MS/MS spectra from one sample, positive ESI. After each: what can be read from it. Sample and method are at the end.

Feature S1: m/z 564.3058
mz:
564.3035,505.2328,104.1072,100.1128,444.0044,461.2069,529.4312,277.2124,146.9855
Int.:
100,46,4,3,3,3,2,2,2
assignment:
precursor,C25H39NaO7P+ (loss of C3H9N),C5H14NO+,C6H14N+,-,C23H35NaO6P+ (loss of C5H13NO),-,-,-
Interpretation: A weak lead: LPC 20:5, C28H48NO7P, [M+Na]+. Estimated probability 0.65. Eluted at 66 s.

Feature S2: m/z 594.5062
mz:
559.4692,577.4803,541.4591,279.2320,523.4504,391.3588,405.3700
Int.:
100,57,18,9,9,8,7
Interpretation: C36H68NO5+; most likely C36H64O5 as [M+NH4]+. No structure assigned. Eluted at 173 s.

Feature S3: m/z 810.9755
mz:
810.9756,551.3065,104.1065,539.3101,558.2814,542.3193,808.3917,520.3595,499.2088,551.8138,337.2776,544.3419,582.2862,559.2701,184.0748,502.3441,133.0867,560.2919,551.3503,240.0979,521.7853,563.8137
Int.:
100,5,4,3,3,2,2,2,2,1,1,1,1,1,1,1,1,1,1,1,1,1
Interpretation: Small ions: 133.0867 C6H13O3+, 104.1065 C5H14NO+. Eluted at 77 s.

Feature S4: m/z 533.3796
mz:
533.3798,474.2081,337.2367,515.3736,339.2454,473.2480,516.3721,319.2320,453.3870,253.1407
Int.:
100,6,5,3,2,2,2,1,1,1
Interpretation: Tentative composition C30H54NaO6+. Eluted at 63 s.

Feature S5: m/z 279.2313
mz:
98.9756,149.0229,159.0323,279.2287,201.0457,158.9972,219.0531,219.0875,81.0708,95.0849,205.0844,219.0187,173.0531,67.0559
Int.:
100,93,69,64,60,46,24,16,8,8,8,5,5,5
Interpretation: Small ions: 95.0849 C7H11+, 81.0708 C6H9+. Eluted at 131 s.

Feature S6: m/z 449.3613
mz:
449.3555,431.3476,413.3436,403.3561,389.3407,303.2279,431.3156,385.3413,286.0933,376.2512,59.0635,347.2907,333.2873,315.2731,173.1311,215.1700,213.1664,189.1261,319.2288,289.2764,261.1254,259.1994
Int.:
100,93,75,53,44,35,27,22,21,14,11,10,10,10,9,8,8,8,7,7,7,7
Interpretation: C28H49O4+; most likely C28H48O4 as [M+H]+. No structure assigned. Eluted at 57 s.

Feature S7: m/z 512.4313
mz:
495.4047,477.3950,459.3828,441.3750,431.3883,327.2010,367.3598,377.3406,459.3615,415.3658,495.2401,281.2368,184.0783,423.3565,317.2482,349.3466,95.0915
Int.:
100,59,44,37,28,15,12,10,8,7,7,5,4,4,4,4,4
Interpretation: Precursor loses H2O + NH3 to 477.3950. Ranked ion formulas (unconfirmed): C30H58NO5+, score 0.76. The first would be C30H54O5 as [M+NH4]+. Assuming C30H58NO5+: peaks explained: 495.4047 C30H55O5+, 477.3950 C30H53O4+, 459.3828 C30H51O3+, 441.3750 C30H49O2+, 431.3883 C29H51O2+, 377.3406 C25H45O2+, 349.3466 C24H45O+. Eluted at 85 s.

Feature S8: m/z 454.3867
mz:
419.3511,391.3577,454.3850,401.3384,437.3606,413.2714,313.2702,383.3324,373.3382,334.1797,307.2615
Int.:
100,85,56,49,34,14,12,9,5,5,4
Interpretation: Precursor loses NH3 to 437.3606, H2O + NH3 to 419.3511. Eluted at 121 s.

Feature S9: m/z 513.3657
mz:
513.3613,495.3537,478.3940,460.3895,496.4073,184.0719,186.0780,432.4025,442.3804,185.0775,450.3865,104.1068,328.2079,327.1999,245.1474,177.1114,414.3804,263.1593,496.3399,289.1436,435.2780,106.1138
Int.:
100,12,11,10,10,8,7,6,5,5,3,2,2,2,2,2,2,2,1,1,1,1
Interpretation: Precursor loses NH3 to 496.3399. Small ions: 104.1068 C5H14NO+. Eluted at 116 s.

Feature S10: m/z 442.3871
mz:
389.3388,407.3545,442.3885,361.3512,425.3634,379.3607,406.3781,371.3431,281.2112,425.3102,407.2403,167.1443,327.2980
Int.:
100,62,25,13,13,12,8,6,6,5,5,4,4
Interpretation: Tentative composition C26H52NO4+. Eluted at 128 s.

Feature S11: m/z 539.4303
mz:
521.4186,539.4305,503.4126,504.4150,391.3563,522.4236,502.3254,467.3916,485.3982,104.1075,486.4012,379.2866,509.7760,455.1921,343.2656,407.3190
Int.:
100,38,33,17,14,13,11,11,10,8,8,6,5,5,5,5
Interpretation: Precursor loses 2 H2O to 503.4126. Small ions: 104.1075 C5H14NO+. Eluted at 85 s.

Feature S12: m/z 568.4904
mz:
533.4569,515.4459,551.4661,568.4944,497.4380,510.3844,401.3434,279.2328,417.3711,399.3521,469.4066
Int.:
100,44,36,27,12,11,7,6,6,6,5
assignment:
C34H61O4+ (loss of H2O + NH3),C34H59O3+ (loss of 2 H2O + NH3),C34H63O5+ (loss of NH3),precursor,C34H57O2+ (loss of H9NO3),-,-,C18H31O2+,-,-,C32H53O2+ (loss of C2H13NO3)
Interpretation: Tentative composition C34H66NO5+. Estimated probability 0.58. Eluted at 170 s.

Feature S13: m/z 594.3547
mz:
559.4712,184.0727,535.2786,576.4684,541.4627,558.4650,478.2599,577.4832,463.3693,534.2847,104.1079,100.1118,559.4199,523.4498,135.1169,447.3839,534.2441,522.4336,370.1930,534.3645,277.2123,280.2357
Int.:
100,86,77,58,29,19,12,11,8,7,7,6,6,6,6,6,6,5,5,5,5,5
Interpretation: Small ions: 135.1169 C10H15+, 104.1079 C5H14NO+, 100.1118 C6H14N+. Eluted at 115 s.

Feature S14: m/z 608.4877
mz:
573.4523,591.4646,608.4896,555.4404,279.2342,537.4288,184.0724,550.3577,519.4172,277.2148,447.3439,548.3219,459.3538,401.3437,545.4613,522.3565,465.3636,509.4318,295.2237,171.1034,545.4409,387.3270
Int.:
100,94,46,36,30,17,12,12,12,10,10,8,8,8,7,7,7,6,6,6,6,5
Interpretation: Precursor loses NH3 to 591.4646, H2O + NH3 to 573.4523. Eluted at 111 s.

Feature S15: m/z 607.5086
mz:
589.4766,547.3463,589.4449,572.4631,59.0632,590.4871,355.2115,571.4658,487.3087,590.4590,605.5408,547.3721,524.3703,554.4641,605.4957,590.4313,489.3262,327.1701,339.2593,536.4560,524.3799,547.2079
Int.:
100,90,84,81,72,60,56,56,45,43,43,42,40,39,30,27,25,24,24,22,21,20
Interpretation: Precursor loses NH3 to 590.4871. Eluted at 160 s.

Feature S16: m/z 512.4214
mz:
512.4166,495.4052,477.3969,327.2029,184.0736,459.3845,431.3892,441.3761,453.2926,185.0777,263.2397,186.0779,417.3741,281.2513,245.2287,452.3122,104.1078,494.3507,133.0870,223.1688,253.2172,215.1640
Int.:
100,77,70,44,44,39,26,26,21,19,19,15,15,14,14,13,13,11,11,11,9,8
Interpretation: Small ions: 133.0870 C6H13O3+, 104.1078 C5H14NO+. Eluted at 128 s.

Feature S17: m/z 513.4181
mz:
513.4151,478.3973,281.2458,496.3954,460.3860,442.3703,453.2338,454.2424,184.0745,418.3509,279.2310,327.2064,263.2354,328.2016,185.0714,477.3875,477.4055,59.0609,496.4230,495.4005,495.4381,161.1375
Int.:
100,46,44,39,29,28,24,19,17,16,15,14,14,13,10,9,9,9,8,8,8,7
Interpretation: Precursor loses NH3 to 496.3954. Small ions: 59.0609 C2H7N2+. Eluted at 73 s.

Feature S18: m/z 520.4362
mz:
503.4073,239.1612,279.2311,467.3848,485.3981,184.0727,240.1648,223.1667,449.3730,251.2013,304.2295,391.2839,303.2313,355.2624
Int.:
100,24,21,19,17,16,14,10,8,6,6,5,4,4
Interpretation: Ranked ion formulas (unconfirmed): C32H58NO4+, score 0.70. The first would be C32H54O4 as [M+NH4]+. Assuming C32H58NO4+: fragment formulas: 503.4073 C32H55O4+, 485.3981 C32H53O3+, 391.2839 C24H39O4+, 303.2313 C20H31O2+, 279.2311 C18H31O2+, 251.2013 C16H27O2+. Eluted at 167 s.

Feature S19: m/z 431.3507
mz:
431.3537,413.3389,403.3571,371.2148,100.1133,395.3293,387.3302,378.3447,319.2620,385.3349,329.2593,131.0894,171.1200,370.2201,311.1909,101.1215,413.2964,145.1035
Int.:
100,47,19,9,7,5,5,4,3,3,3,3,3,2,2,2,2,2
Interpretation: Tentative composition C28H47O3+. Eluted at 121 s.

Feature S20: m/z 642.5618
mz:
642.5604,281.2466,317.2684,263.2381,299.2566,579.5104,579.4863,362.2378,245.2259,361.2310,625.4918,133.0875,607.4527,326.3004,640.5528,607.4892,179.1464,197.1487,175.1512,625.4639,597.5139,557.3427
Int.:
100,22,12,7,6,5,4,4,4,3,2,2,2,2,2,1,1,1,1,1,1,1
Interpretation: Ranked ion formulas (unconfirmed): C38H76NO6+, score 0.17. Eluted at 163 s.

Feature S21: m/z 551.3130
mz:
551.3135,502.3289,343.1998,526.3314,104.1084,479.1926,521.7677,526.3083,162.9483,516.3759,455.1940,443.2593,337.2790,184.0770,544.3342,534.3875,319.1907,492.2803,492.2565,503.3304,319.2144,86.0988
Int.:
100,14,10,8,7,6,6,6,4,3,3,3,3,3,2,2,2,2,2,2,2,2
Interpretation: Tentative composition C30H48O7P+. This ion alone may not settle the call. Eluted at 77 s.

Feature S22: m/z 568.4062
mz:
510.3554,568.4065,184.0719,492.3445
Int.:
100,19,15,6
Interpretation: Not annotated. Eluted at 114 s.

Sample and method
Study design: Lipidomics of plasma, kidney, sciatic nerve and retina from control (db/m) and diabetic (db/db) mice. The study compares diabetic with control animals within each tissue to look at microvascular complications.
Sample: run type: pooled QC
Title: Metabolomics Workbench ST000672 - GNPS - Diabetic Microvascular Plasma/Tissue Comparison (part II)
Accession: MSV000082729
